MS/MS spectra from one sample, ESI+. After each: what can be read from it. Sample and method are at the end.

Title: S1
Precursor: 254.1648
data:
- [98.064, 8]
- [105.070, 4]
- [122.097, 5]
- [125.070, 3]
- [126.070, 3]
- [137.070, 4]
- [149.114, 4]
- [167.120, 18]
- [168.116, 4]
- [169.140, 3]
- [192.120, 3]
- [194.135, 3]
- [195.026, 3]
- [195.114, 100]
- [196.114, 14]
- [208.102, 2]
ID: Ion C11H20N5O2+, likely [M+H]+ of C11H19N5O2; structure open. This scan alone may not settle the call. It comes off at 42 s.
Annotated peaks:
- 122.097: C8H12N+
- 137.070: C7H9N2O+
- 195.114: C10H15N2O2+ (CH5N3 lost)
Candidates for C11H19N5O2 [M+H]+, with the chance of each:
- 39% Verpacamide A, NC(N)=NCCCC1NC(=O)C2CCCN2C1=O
- 61% something else

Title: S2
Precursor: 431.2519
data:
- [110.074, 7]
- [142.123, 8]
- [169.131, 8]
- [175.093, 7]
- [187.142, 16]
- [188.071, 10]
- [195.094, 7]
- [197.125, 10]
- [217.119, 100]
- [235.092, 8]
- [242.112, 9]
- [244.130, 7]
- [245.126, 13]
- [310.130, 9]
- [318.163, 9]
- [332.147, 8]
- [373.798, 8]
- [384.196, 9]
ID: Ion C19H35N4O7+, likely [M+H]+ of C19H34N4O7; structure open. This scan alone may not settle the call. It comes off at 105 s.
Annotated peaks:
- 142.123: C8H16NO+
- 187.142: C9H19N2O2+
- 188.071: C11H10NO2+
- 197.125: C5H17N4O4+
- 217.119: C9H17N2O4+
- 235.092: C8H15N2O6+
- 242.112: C10H16N3O4+
- 244.130: C10H18N3O4+
- 245.126: C9H17N4O4+
- 318.163: C13H24N3O6+
- 332.147: C13H22N3O7+ (C6H13N lost)

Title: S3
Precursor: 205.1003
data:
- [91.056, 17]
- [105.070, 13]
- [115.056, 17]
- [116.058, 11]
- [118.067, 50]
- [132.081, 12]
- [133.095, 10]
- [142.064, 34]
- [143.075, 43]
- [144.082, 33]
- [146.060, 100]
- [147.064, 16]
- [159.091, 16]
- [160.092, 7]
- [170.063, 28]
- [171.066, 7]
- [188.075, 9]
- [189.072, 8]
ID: [M+H]+ of C11H12N2O2; best candidate, uncertain: Tryptophan, NC(Cc1c[nH]c2ccccc12)C(=O)O. It comes off at 106 s.
Annotated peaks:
- 105.070: C8H9+
- 115.056: C9H7+ (C2H6N2O2 lost)
- 118.067: C8H8N+ (C3H5NO2 lost)
- 132.081: C9H10N+ (C2H3NO2 lost)
- 142.064: C10H8N+ (CH5NO2 lost)
- 144.082: C10H10N+ (CH3NO2 lost)
- 146.060: C9H8NO+ (C2H5NO lost)
- 159.091: C10H11N2+ (CH2O2 lost)
Candidates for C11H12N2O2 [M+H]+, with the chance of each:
- 69% Tryptophan, NC(Cc1c[nH]c2ccccc12)C(=O)O
- 31% something else

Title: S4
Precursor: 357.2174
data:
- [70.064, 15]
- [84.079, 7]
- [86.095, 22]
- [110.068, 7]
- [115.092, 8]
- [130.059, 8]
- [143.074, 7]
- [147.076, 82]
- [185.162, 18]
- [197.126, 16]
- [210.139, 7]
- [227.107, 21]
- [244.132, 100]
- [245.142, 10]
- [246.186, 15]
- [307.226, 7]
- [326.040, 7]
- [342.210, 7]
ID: Ion C16H29N4O5+, likely [M+H]+ of C16H28N4O5; structure open. This scan alone may not settle the call. It comes off at 106 s.
Annotated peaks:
- 70.064: C4H8N+
- 84.079: C5H10N+
- 86.095: C5H12N+
- 130.059: C4H8N3O2+
- 147.076: C5H11N2O3+
- 197.126: C5H17N4O4+
- 244.132: C15H18NO2+
- 245.142: C13H17N4O+
Candidates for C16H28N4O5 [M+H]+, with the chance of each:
- 9% Ile-Pro-Gln, CCC(C)C(N)C(=O)N1CCCC1C(=O)NC(CCC(N)=O)C(=O)O
- 6% Leu-Pro-Gln, CC(C)CC(N)C(=O)N1CCCC1C(=O)NC(CCC(N)=O)C(=O)O
- 85% something else

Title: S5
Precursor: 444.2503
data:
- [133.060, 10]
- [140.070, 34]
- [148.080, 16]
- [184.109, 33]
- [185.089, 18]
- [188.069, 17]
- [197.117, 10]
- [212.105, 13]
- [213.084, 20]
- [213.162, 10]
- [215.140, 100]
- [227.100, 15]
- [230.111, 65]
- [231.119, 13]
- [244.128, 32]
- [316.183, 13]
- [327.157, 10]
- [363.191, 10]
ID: Ion C19H34N5O7+, likely [M+H]+ of C19H33N5O7; structure open. It comes off at 107 s.
Annotated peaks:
- 133.060: C4H9N2O3+
- 140.070: C7H10NO2+
- 184.109: C8H14N3O2+
- 197.117: C11H17O3+
- 213.162: C16H21+
- 215.140: C10H19N2O3+
- 227.100: C5H15N4O6+
- 244.128: C10H18N3O4+
- 327.157: C15H23N2O6+
Candidates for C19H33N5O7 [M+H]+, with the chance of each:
- 14% CC(C)C(NC(=O)C1CCCN1C(=O)C(NC(=O)C(N)CCC(N)=O)C(C)O)C(=O)O (in silico)
- 3% CC(C)C(NC(=O)C1CCCN1C(=O)C(CCC(N)=O)NC(=O)C(N)C(C)O)C(=O)O (in silico)
- 83% something else

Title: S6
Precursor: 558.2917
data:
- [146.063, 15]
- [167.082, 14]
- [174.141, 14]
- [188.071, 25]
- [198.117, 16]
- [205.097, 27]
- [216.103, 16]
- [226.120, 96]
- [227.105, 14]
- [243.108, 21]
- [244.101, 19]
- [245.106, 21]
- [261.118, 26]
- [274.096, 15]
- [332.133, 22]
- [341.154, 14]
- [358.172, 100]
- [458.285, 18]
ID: Best ion formula, uncertain: C26H41N5NaO7+. This ion alone may not settle the call. It comes off at 109 s.
Annotated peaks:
- 188.071: C11H10NO2+
- 216.103: C13H14NO2+
- 244.101: C6H15N5NaO4+

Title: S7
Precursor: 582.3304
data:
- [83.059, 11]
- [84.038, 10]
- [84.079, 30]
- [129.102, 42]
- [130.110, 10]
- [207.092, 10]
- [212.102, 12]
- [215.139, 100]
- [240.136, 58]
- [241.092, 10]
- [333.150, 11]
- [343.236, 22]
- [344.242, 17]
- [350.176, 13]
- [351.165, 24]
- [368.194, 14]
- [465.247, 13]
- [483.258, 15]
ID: Ion C26H44N7O8+, likely [M+H]+ of C26H43N7O8; structure open. This scan alone may not settle the call. It comes off at 111 s.
Annotated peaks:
- 83.059: C4H7N2+
- 129.102: C6H13N2O+
- 207.092: C14H11N2+
- 212.102: C9H14N3O3+
- 215.139: C10H19N2O3+
- 333.150: C11H21N6O6+
- 350.176: C11H24N7O6+
- 368.194: C16H26N5O5+
- 483.258: C21H35N6O7+ (C5H9NO lost)

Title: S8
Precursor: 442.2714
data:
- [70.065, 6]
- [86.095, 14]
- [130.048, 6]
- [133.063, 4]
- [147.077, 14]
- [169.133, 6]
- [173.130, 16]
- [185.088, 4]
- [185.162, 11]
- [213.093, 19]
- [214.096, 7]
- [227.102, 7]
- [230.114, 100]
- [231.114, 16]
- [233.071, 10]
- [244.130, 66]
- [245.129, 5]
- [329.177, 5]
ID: Ion C20H36N5O6+, likely [M+H]+ of C20H35N5O6; structure open. It comes off at 115 s.
Annotated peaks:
- 70.065: C4H8N+
- 86.095: C5H12N+
- 147.077: C5H11N2O3+
- 169.133: C9H17N2O+
- 173.130: C8H17N2O2+
- 213.093: C14H13O2+
- 227.102: C10H15N2O4+
- 230.114: C9H16N3O4+
- 231.114: C13H15N2O2+
- 233.071: C15H9N2O+
- 244.130: C10H18N3O4+
Candidates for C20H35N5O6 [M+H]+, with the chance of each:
- 6% CCC(C)C(N)C(=O)NC(C(=O)N1CCCC1C(=O)NC(CC(N)=O)C(=O)O)C(C)C (in silico)
- 4% CC(C)CC(N)C(=O)NC(C(=O)N1CCCC1C(=O)NC(CC(N)=O)C(=O)O)C(C)C (in silico)
- 90% something else

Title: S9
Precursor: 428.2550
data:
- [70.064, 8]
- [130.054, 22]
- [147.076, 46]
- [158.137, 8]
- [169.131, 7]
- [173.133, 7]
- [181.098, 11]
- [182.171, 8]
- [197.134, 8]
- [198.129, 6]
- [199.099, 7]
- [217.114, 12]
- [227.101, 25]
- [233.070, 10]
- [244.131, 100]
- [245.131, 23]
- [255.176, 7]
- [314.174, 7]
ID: Ion C19H34N5O6+, likely [M+H]+ of C19H33N5O6; structure open. Class: Polypeptides. This scan alone may not settle the call. It comes off at 115 s.
Annotated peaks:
- 70.064: C4H8N+
- 147.076: C5H11N2O3+
- 173.133: C13H17+
- 181.098: C9H13N2O2+
- 197.134: C15H17+
- 198.129: C14H16N+
- 199.099: C11H11N4+
- 227.101: C10H15N2O4+
- 233.070: C15H9N2O+
- 244.131: C10H18N3O4+
Candidates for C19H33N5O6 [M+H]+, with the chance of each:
- 11% CCC(C)C(NC(=O)C(C)N)C(=O)N1CCCC1C(=O)NC(CCC(N)=O)C(=O)O (in silico)
- 7% CC(C)CC(NC(=O)C(C)N)C(=O)N1CCCC1C(=O)NC(CCC(N)=O)C(=O)O (in silico)
- 82% something else

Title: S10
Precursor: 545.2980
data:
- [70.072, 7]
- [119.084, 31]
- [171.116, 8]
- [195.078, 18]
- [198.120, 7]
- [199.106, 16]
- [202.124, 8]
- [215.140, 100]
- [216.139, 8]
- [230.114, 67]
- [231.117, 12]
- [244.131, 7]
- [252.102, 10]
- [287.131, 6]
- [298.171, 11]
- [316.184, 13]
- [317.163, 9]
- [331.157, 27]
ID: Ion C23H41N6O9+, likely [M+H]+ of C23H40N6O9; structure open. This scan alone may not settle the call. It comes off at 117 s.
Annotated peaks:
- 119.084: C9H11+
- 171.116: C13H15+
- 195.078: C9H11N2O3+
- 202.124: C13H16NO+
- 215.140: C10H19N2O3+
- 216.139: C14H18NO+
- 230.114: C9H16N3O4+
- 252.102: C16H14NO2+
- 298.171: C9H24N5O6+
- 331.157: C8H23N6O8+
Candidates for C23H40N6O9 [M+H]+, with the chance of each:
- 18% CC(C)C(NC(=O)C1CCCN1C(=O)C(NC(=O)C(CCC(N)=O)NC(=O)C(N)C(C)O)C(C)O)C(=O)O (in silico)
- 82% something else

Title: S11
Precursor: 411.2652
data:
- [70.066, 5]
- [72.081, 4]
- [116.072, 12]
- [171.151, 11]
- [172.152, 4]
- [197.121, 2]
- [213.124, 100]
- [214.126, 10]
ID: Likely CC(C)C(N)C(=O)NC(C(=O)N1CCCC1C(=O)N1CCCC1C(=O)O)C(C)C or a close isomer (C20H34N4O5, [M+H]+). Class: Polypeptides. It comes off at 123 s.
Annotated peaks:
- 70.066: C4H8N+
- 72.081: C4H10N+
- 116.072: C5H10NO2+
- 171.151: C9H19N2O+
- 213.124: C10H17N2O3+
Candidates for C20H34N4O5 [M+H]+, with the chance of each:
- 77% CC(C)C(N)C(=O)NC(C(=O)N1CCCC1C(=O)N1CCCC1C(=O)O)C(C)C
- 23% something else

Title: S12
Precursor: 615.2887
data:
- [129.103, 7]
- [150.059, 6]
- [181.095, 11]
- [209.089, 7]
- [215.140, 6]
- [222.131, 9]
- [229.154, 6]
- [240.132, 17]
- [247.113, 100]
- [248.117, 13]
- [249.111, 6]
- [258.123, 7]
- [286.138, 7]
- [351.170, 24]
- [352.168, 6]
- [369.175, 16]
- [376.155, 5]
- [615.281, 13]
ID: Ion C26H43N6O9S+, likely [M+H]+ of C26H42N6O9S; structure open. This scan alone may not settle the call. It comes off at 123 s.
Annotated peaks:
- 129.103: C6H13N2O+
- 150.059: C5H12NO2S+
- 209.089: C5H13N4O5+
- 215.140: C10H19N2O3+
- 229.154: C11H21N2O3+
- 615.281: C26H43N6O9S+ (precursor)
Candidates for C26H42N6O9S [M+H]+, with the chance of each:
- 17% CSCCC(NC(=O)C1CCCN1C(=O)C(CCC(=O)O)NC(=O)C(CCCCN)NC(=O)C1CCC(=O)N1)C(=O)O (in silico)
- 83% something else

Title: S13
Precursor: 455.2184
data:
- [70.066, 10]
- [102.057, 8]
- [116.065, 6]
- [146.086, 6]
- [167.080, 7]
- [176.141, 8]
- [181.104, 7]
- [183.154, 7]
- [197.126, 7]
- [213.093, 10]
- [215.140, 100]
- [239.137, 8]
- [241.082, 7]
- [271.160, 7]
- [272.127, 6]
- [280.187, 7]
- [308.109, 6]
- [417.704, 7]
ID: Ion C20H31N4O8+, likely [M+H]+ of C20H30N4O8; structure open. This scan alone may not settle the call. It comes off at 124 s.
Annotated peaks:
- 70.066: C4H8N+
- 167.080: C8H11N2O2+
- 197.126: C5H17N4O4+
- 213.093: C14H13O2+
- 215.140: C10H19N2O3+
- 241.082: C10H13N2O5+
- 271.160: C8H23N4O6+
- 280.187: C11H26N3O5+
Candidates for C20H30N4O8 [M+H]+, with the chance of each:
- 13% CC(C)C(NC(=O)C1CCCN1C(=O)C(CCC(=O)O)NC(=O)C1CCC(=O)N1)C(=O)O (in silico)
- 87% something else

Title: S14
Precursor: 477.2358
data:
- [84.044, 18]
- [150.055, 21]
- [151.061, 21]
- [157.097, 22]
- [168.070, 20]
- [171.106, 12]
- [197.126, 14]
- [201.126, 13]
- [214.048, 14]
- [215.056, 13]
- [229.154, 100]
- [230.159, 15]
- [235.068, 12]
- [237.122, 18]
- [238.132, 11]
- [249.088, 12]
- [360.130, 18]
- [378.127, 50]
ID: Ion C20H37N4O7S+, likely [M+H]+ of C20H36N4O7S; structure open. This scan alone may not settle the call. It comes off at 125 s.
Annotated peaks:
- 84.044: C4H6NO+
- 150.055: C8H8NO2+
- 157.097: C7H13N2O2+
- 168.070: C5H14NO3S+
- 197.126: C5H17N4O4+
- 229.154: C11H21N2O3+
- 235.068: C6H11N4O6+
- 238.132: C15H16N3+
Candidates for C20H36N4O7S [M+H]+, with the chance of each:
- 7% CCC(C)C(NC(=O)C1CCCN1C(=O)C(CCS(C)=O)NC(=O)C(N)C(C)O)C(=O)O (in silico)
- 3% CC(C)CC(NC(=O)C1CCCN1C(=O)C(CCS(C)=O)NC(=O)C(N)C(C)O)C(=O)O (in silico)
- 90% something else

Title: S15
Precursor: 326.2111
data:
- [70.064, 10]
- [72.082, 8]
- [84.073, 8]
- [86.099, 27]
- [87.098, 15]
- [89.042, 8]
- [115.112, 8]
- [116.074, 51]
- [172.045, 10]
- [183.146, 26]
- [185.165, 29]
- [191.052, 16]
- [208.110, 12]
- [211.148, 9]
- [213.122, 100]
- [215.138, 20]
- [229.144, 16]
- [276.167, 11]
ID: Ion C16H28N3O4+, likely [M+H]+ of C16H27N3O4; structure open. This scan alone may not settle the call. It comes off at 127 s.
Annotated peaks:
- 70.064: C4H8N+
- 72.082: C4H10N+
- 115.112: C7H15O+
- 185.165: C10H21N2O+
- 213.122: C10H17N2O3+
- 215.138: C10H19N2O3+
- 229.144: C12H21O4+ (C4H7N3 lost)
Candidates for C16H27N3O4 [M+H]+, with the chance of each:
- 14% Ile-Pro-Pro, CCC(C)C(N)C(=O)N1CCCC1C(=O)N1CCCC1C(=O)O
- 8% Pro-Pro-Ile, CCC(C)C(NC(=O)C1CCCN1C(=O)C1CCCN1)C(=O)O
- 7% Pro-Ile-Pro, CCC(C)C(NC(=O)C1CCCN1)C(=O)N1CCCC1C(=O)O
- 4% Pro-Leu-Pro, CC(C)CC(NC(=O)C1CCCN1)C(=O)N1CCCC1C(=O)O
- 4% CC(C)C(NC(=O)C1CCN(C(=O)C2CCCN2)CC1)C(=O)O
- 63% something else

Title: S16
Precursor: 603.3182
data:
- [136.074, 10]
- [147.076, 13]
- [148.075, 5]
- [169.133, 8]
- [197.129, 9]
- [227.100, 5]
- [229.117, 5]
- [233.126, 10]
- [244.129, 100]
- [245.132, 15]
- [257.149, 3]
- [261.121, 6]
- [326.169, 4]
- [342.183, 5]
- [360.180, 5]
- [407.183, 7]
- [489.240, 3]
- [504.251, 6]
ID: Likely CC(C)C(N)C(=O)N1CCCC1C(=O)NC(Cc1ccc(O)cc1)C(=O)N1CCCC1C(=O)NC(CCC(N)=O)C(=O)O or a close isomer (C29H42N6O8, [M+H]+). Class: Polypeptides. It comes off at 127 s.
Annotated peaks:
- 147.076: C5H11N2O3+
- 148.075: C9H10NO+
- 169.133: C9H17N2O+
- 197.129: C10H17N2O2+
- 244.129: C10H18N3O4+
- 342.183: C19H24N3O3+
- 504.251: C24H34N5O7+ (C5H9NO lost)
Candidates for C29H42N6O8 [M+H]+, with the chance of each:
- 74% CC(C)C(N)C(=O)N1CCCC1C(=O)NC(Cc1ccc(O)cc1)C(=O)N1CCCC1C(=O)NC(CCC(N)=O)C(=O)O
- 26% something else

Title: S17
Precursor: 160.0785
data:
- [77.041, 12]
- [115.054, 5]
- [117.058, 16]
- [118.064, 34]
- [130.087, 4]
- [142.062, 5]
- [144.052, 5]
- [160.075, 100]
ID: Ion C10H10NO+, likely [M+H]+ of C10H9NO; structure open. It comes off at 127 s.
Annotated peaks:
- 115.054: C9H7+ (CH3NO lost)
- 118.064: C8H8N+ (C2H2O lost)
- 160.075: C10H10NO+ (precursor)

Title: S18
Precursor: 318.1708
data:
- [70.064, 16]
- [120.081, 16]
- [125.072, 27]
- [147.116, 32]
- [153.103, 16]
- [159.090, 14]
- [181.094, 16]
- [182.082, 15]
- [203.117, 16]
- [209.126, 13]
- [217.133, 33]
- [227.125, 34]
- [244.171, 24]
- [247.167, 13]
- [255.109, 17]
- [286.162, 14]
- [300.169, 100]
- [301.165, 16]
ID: Best ion formula, uncertain: C18H24NO4+. This scan alone may not settle the call. Much of the strong signal is not assigned to this ion. It comes off at 131 s.

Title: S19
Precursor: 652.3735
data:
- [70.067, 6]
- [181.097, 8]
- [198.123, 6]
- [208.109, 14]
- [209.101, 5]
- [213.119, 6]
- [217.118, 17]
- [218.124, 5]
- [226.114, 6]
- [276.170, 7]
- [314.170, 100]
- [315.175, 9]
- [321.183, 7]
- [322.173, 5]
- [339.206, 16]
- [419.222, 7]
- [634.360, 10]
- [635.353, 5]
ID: Ion C30H50N7O9+, likely [M+H]+ of C30H49N7O9; structure open. It comes off at 132 s.
Annotated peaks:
- 70.067: C4H8N+
- 181.097: C9H13N2O2+
- 198.123: C9H16N3O2+
- 208.109: C10H14N3O2+
- 213.119: C5H17N4O5+
- 226.114: C5H16N5O5+
- 276.170: C15H22N3O2+
- 634.360: C30H48N7O8+ (H2O lost)
Candidates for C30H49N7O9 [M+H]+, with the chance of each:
- 13% CC(C)CC(NC(=O)C1CCCN1C(=O)C(N)CCC(N)=O)C(=O)N1CCCC1C(=O)N1CCCC1C(=O)NC(C(=O)O)C(C)O (in silico)
- 87% something else

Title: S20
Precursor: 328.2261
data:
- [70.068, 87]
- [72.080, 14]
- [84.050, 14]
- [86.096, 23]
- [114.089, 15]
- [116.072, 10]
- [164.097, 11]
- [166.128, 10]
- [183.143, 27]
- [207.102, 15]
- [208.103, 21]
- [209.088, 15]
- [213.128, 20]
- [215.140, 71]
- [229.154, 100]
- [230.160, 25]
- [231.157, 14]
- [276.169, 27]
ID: Best ion formula, uncertain: C16H30N3O4+. It comes off at 133 s.
Annotated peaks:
- 72.080: C4H10N+
- 86.096: C5H12N+
- 116.072: C5H10NO2+
- 213.128: C15H17O+
- 215.140: C10H19N2O3+
- 229.154: C11H21N2O3+ (C5H9NO lost)
- 276.169: C15H22N3O2+ (CH8O2 lost)
Candidates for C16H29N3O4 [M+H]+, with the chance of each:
- 21% CCC(C)C(NC(=O)C1CCCN1C(=O)C(N)C(C)C)C(=O)O
- 10% Diprotin B, CC(C)CC(NC(=O)C1CCCN1C(=O)C(N)C(C)C)C(=O)O
- 6% Ile-Pro-Val, CCC(C)C(N)C(=O)N1CCCC1C(=O)NC(C(=O)O)C(C)C
- 63% something else

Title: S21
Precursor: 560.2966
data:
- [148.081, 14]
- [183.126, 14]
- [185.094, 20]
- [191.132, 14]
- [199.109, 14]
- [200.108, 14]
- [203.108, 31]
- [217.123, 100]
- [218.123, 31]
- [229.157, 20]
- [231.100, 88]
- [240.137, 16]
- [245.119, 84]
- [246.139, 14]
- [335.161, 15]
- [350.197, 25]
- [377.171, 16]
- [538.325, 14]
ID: Ion C24H42N5O10+, likely [M+H]+ of C24H41N5O10; structure open. This scan alone may not settle the call. It comes off at 133 s.
Annotated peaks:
- 199.109: C9H15N2O3+
- 200.108: C13H14NO+
- 203.108: C13H15O2+
- 217.123: C14H17O2+
- 218.123: C7H16N5O3+
- 240.137: C16H18NO+
- 350.197: C19H28NO5+
Candidates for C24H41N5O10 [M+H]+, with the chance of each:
- 11% CCC(C)C(NC(=O)C(CCC(=O)O)NC(=O)C(N)C(C)O)C(=O)N1CCCC1C(=O)NC(C(=O)O)C(C)O (in silico)
- 7% CC(C)CC(NC(=O)C(CCC(=O)O)NC(=O)C(N)C(C)O)C(=O)N1CCCC1C(=O)NC(C(=O)O)C(C)O (in silico)
- 82% something else

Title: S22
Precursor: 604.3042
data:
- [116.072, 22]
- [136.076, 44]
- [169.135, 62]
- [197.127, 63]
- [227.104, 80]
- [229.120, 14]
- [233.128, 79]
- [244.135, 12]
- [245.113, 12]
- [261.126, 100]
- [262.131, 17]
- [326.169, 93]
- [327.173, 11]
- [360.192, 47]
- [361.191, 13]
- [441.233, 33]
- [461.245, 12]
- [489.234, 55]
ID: Likely beta-casochemotide-1, CC(C)C(NC(=O)C1CCCN1C(=O)C(N)Cc1ccc(O)cc1)C(=O)NC(CCC(=O)O)C(=O)N1CCCC1C(=O)O or a close isomer (C29H41N5O9, [M+H]+). It comes off at 138 s.
Annotated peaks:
- 116.072: C5H10NO2+
- 136.076: C8H10NO+
- 169.135: C9H17N2O+
- 227.104: C10H15N2O4+
- 233.128: C13H17N2O2+
- 244.135: C15H18NO2+
- 245.113: C10H17N2O5+
- 489.234: C24H33N4O7+
Candidates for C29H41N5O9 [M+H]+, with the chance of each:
- 72% beta-casochemotide-1, CC(C)C(NC(=O)C1CCCN1C(=O)C(N)Cc1ccc(O)cc1)C(=O)NC(CCC(=O)O)C(=O)N1CCCC1C(=O)O
- 28% something else

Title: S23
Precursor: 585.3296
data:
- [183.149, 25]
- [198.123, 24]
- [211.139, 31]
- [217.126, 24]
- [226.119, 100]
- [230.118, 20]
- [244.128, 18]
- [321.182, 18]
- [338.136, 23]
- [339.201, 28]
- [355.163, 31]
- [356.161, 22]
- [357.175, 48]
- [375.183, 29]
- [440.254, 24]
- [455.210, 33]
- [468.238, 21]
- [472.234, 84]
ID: Ion C26H45N6O9+, likely [M+H]+ of C26H44N6O9; structure open. This scan alone may not settle the call. It comes off at 138 s.
Annotated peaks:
- 183.149: C10H19N2O+
- 198.123: C9H16N3O2+
- 211.139: C6H19N4O4+
- 226.119: C10H16N3O3+
- 230.118: C14H16NO2+
- 244.128: C10H18N3O4+
- 338.136: C15H20N3O6+
- 355.163: C15H23N4O6+
- 455.210: C20H31N4O8+
- 468.238: C22H34N3O8+
- 472.234: C21H34N3O9+
Candidates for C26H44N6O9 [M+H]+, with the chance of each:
- 6% CCC(C)C(N)C(=O)N1CCCC1C(=O)NC(CCC(N)=O)C(=O)NC(CCC(=O)O)C(=O)NC(C(=O)O)C(C)C (in silico)
- 4% CC(C)CC(N)C(=O)N1CCCC1C(=O)NC(CCC(N)=O)C(=O)NC(CCC(=O)O)C(=O)NC(C(=O)O)C(C)C (in silico)
- 90% something else

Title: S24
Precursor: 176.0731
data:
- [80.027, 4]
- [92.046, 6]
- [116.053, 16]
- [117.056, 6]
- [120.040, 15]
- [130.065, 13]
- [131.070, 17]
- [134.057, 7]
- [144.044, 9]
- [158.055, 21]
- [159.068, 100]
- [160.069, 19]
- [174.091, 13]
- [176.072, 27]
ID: Ion C10H10NO2+, likely [M+H]+ of C10H9NO2; structure open. This scan alone may not settle the call. It comes off at 140 s.
Annotated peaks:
- 130.065: C9H8N+ (CH2O2 lost)
- 144.044: C9H6NO+ (CH4O lost)
- 176.072: C10H10NO2+ (precursor)
Candidates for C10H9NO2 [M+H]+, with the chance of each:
- 10% Cc1cc(O)c2ccccc2[n+]1[O-] (in silico)
- 90% something else

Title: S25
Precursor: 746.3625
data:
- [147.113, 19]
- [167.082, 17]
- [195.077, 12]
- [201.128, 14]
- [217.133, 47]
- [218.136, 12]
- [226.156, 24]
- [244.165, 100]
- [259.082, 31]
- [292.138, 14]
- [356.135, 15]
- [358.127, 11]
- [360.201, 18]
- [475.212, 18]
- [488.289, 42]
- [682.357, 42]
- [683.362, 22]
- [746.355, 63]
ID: Ion C35H52N7O9S+, likely [M+H]+ of C35H51N7O9S; structure open. This scan alone may not settle the call. It comes off at 140 s.
Annotated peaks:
- 147.113: C6H15N2O2+
- 167.082: C8H11N2O2+
- 195.077: C9H11N2O3+
- 201.128: C14H17O+
- 217.133: C13H17N2O+
- 226.156: C11H20N3O2+
- 244.165: C11H22N3O3+
- 746.355: C35H52N7O9S+ (precursor)
Candidates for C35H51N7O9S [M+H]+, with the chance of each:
- 16% CS(=O)CCC(NC(=O)C1CCC(=O)N1)C(=O)N1CCCC1C(=O)NC(Cc1ccccc1)C(=O)N1CCCC1C(=O)NC(CCCCN)C(=O)O (in silico)
- 84% something else

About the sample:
Sample origin: Pseudomonas aeruginosa
Instrument: microTOF LC
Sample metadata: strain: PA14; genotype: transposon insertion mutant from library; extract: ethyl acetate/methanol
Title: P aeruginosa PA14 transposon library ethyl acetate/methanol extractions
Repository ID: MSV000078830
